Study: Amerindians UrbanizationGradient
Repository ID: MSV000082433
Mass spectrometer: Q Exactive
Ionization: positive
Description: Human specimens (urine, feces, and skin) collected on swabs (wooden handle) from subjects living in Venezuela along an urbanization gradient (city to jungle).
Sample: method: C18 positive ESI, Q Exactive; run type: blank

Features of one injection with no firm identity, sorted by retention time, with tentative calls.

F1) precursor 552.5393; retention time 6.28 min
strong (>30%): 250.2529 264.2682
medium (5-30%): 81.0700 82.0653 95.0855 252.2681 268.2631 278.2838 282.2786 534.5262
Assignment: Small ions: 95.0855 C7H11+, 82.0653 C5H8N+, 81.0700 C6H9+. No confident formula. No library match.

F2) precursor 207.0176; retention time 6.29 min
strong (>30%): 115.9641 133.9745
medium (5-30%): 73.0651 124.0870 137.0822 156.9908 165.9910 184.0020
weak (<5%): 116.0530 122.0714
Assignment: Reads as inorganic or metal-containing ion.

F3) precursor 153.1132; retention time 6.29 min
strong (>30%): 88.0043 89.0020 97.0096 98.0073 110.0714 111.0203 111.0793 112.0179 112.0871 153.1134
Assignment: Ion formula probably C7H13N4+. Much of the strong signal is not assigned to this ion.

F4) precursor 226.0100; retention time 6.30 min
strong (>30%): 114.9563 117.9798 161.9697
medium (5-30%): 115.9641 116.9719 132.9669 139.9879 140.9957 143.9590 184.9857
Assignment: Reads as inorganic or metal-containing ion.

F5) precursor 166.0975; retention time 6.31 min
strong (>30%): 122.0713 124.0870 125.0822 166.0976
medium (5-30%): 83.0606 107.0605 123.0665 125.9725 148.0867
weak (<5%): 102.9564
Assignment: Likely formula C8H11N3O ([M+H]+, ion C8H12N3O+).
Structure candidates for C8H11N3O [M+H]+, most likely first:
- N-[(2-methylpyrimidin-4-yl)methyl]acetamide, CC(=O)NCc1ccnc(C)n1 5%
- CC(=O)Cc1cnc(C)nc1N (in silico) 5%
- Cc1ncc(CCC=O)c(N)n1 (in silico) 3%
- not listed 87%
Peak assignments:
- 83.0606 C4H7N2+ (loss of C4H5NO)
- 107.0605 C6H7N2+ (loss of C2H5NO)
- 122.0713 C6H8N3+ (loss of C2H4O)
- 124.0870 C6H10N3+ (loss of C2H2O)
- 148.0867 C8H10N3+ (loss of H2O)
- 166.0976 C8H12N3O+ precursor

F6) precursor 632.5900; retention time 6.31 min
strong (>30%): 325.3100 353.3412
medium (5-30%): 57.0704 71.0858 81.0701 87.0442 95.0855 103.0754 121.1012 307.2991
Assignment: Small ions: 121.1012 C9H13+, 103.0754 C5H11O2+, 95.0855 C7H11+, 87.0442 C4H7O2+, 81.0701 C6H9+, 71.0858 C5H11+, 57.0704 C4H9+. No confident formula. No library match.

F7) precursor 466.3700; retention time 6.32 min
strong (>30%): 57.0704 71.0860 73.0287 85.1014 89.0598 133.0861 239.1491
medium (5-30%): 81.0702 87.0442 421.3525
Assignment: Small ions: 133.0861 C6H13O3+, 89.0598 C4H9O2+, 87.0442 C4H7O2+, 85.1014 C6H13+, 81.0702 C6H9+, 73.0287 C3H5O2+, 71.0860 C5H11+, 57.0704 C4H9+. No confident formula. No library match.

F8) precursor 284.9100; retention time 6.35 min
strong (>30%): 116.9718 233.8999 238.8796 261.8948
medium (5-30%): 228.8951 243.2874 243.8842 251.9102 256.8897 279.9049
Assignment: Reads as inorganic or metal-containing ion.
